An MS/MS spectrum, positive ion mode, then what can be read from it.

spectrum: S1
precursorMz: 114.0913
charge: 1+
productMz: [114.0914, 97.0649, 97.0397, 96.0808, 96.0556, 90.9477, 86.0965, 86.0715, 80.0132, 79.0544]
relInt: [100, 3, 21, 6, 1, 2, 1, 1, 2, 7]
Composition C6H12NO+; not identified further. RT 1.0 min.
